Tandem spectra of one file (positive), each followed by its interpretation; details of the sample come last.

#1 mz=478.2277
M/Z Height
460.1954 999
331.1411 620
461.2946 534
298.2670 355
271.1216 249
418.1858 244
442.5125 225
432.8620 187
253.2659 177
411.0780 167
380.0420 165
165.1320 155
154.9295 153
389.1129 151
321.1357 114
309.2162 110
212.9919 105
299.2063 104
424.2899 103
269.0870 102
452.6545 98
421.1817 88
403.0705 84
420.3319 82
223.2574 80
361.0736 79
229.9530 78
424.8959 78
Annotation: Tentative composition C21H36NO11+. tR 42.3 min. Energy setting: 35.

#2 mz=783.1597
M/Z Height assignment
537.1198 999 C31H21O9+
536.1118 455 C31H20O9+•
535.1164 329 C17H27O19+
287.1485 287 C14H23O6+
288.1971 178
289.1656 128 C14H25O6+
767.1811 127
519.1752 87
579.1266 54
561.2402 53
329.1069 53 C11H21O11+
577.1569 48 C27H29O14+
518.3733 44
331.1110 39
578.3078 35
517.2736 35
749.2646 32
Annotation: Ion C33H35O22+, likely [M+H]+ of C33H34O22; structure open. A better scan would help confirm this. tR 40.9 min. Energy setting: 35.
Ranked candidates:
  O=C(O)CC(=O)OCC1OC(Oc2cc(O)c3c(=O)cc(-c4ccc(O)c(OC5OC(COC(=O)CC(=O)O)C(O)C(O)C5O)c4)oc3c2)C(O)C(O)C1O as [M+H]+ (in silico), p=6%
  O=C(O)CC(=O)OCC1OC(Oc2cc3c(OC4OC(COC(=O)CC(=O)O)C(O)C(O)C4O)cc(O)cc3[o+]c2-c2ccc(O)c(O)c2)C(O)C(O)C1O as [M]+, p=5%
  something else, p=89%

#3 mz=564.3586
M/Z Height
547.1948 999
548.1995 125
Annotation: Ion formula C24H54NO13+; adduct and structure open. A better scan would help confirm this. Some main peaks are unassigned, so the spectrum may be mixed. tR 42.2 min. Energy setting: 35.

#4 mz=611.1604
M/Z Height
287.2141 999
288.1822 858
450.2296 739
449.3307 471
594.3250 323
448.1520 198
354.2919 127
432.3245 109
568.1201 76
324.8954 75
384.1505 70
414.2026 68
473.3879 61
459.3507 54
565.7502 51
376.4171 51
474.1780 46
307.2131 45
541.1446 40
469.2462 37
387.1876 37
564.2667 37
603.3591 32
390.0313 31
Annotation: Ion formula C27H31O16+; adduct and structure open. A better scan would help confirm this. Some main peaks are unassigned, so the spectrum may be mixed. tR 42.0 min. Energy setting: 35.

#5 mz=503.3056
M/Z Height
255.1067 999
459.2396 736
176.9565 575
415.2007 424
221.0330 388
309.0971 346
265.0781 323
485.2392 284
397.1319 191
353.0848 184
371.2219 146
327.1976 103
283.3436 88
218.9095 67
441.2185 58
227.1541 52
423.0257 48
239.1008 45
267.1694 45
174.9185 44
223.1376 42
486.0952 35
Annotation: Ion formula C22H47O12+; adduct and structure open. This ion alone may not settle the call. Some main peaks are unassigned, so the spectrum may be mixed. tR 41.4 min. Energy setting: 35.

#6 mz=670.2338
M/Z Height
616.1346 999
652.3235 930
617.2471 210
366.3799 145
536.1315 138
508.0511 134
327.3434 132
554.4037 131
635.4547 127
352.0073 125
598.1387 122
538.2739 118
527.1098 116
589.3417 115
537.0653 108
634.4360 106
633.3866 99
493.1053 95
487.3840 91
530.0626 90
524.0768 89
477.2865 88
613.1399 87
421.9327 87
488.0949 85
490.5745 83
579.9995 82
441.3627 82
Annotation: Tentative composition C30H40NO16+. Some main peaks are unassigned, so the spectrum may be mixed. tR 42.5 min. Energy setting: 35.

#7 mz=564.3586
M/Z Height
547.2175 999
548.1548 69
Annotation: Ion formula C24H54NO13+; adduct and structure open. A better scan would help confirm this. Some main peaks are unassigned, so the spectrum may be mixed. tR 42.2 min. Energy setting: 35.

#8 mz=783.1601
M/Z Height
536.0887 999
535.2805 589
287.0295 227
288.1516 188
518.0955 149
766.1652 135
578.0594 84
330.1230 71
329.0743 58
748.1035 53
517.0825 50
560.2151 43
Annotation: Tentative composition C33H35O22+. A better scan would help confirm this. tR 40.7 min. Energy setting: 35.

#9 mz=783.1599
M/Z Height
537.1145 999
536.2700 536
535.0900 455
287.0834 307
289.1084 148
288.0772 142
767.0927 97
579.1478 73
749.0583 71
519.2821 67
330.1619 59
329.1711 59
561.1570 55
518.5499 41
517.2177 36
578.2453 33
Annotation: Tentative composition C33H35O22+. A better scan would help confirm this. tR 40.8 min. Energy setting: 35.

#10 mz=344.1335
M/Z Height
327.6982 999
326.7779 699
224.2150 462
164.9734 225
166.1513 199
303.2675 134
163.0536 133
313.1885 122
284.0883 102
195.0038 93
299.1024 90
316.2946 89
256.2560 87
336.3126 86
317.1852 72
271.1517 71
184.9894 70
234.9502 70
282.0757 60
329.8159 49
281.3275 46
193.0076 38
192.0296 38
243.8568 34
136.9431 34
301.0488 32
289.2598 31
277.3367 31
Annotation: Ion formula C15H22NO8+; adduct and structure open. A better scan would help confirm this. Some main peaks are unassigned, so the spectrum may be mixed. tR 42.4 min. Energy setting: 35.

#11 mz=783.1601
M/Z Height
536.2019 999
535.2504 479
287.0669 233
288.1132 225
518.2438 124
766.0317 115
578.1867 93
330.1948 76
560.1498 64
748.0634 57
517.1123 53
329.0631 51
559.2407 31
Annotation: Tentative composition C33H35O22+. A better scan would help confirm this. tR 40.7 min. Energy setting: 35.

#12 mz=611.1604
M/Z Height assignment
287.1116 999 C13H19O7+
449.0717 336 C20H17O12+ loss of C7H14O4
431.1934 41
Annotation: Tentative composition C27H31O16+. tR 41.9 min. Energy setting: 35.
Ranked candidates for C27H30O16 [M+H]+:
  RUTIN, CC1OC(OCC2OC(Oc3c(-c4ccc(O)c(O)c4)oc4cc(O)cc(O)c4c3=O)C(O)C(O)C2O)C(O)C(O)C1O, p=29%
  something else, p=71%

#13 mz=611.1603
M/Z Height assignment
287.0397 999 C11H11O9+
449.1356 345
431.1488 40
Annotation: Ion formula C27H31O16+; adduct and structure open. A better scan would help confirm this. tR 42.0 min. Energy setting: 35.

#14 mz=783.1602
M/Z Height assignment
536.1102 999 C31H20O9+•
535.1216 407 C28H23O11+
287.0641 214
288.1381 180
518.1334 114
766.0501 81
329.1241 67 C15H21O8+
578.1119 64
748.1341 53
560.1865 53
330.1390 52
517.1662 34
577.1537 30
Annotation: Ion C33H35O22+, likely [M+H]+ of C33H34O22; structure open. A better scan would help confirm this. tR 40.7 min. Energy setting: 35.
Ranked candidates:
  O=C(O)CC(=O)OCC1OC(Oc2cc(O)c3c(=O)cc(-c4ccc(O)c(OC5OC(COC(=O)CC(=O)O)C(O)C(O)C5O)c4)oc3c2)C(O)C(O)C1O as [M+H]+ (in silico), p=6%
  O=C(O)CC(=O)OCC1OC(Oc2cc3c(OC4OC(COC(=O)CC(=O)O)C(O)C(O)C4O)cc(O)cc3[o+]c2-c2ccc(O)c(O)c2)C(O)C(O)C1O as [M]+, p=5%
  something else, p=89%

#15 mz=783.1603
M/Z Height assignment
535.0953 999 C20H23O17+
287.0668 445
517.1738 68
329.1100 65
577.0585 43
Annotation: Ion C33H35O22+, likely [M+H]+ of C33H34O22; structure open. A better scan would help confirm this. tR 40.9 min. Energy setting: 35.
Ranked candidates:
  O=C(O)CC(=O)OCC1OC(Oc2cc(O)c3c(=O)cc(-c4ccc(O)c(OC5OC(COC(=O)CC(=O)O)C(O)C(O)C5O)c4)oc3c2)C(O)C(O)C1O as [M+H]+ (in silico), p=6%
  O=C(O)CC(=O)OCC1OC(Oc2cc3c(OC4OC(COC(=O)CC(=O)O)C(O)C(O)C4O)cc(O)cc3[o+]c2-c2ccc(O)c(O)c2)C(O)C(O)C1O as [M]+, p=5%
  something else, p=89%

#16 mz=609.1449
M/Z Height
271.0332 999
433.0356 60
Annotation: Tentative composition C27H29O16+. A better scan would help confirm this. Some main peaks are unassigned, so the spectrum may be mixed. tR 42.6 min. Energy setting: 35.

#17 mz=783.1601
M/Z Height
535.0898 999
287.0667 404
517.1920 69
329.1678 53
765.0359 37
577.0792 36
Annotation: Tentative composition C33H35O22+. A better scan would help confirm this. tR 40.9 min. Energy setting: 35.

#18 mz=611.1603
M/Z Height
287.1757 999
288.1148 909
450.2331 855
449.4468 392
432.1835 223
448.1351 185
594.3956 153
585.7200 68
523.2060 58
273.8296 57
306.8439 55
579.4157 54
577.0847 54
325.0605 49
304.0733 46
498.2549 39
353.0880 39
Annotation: Ion formula C27H31O16+; adduct and structure open. A better scan would help confirm this. Some main peaks are unassigned, so the spectrum may be mixed. tR 42.0 min. Energy setting: 35.

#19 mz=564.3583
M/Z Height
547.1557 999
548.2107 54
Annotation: Ion formula C24H54NO13+; adduct and structure open. A better scan would help confirm this. Some main peaks are unassigned, so the spectrum may be mixed. tR 42.3 min. Energy setting: 35.

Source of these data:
Listed for the study as a whole: Petroselinum crispum, blank sample
Acquired on: LTQ-FT (Thermo Fisher Scientific)
Sample metadata: cultivar: Paramount; treatment: greenhouse grown, 34S labeled; organism: Petroselinum crispum; tissue: shoot
Dataset: LC-MS analysis of parsley
Accession: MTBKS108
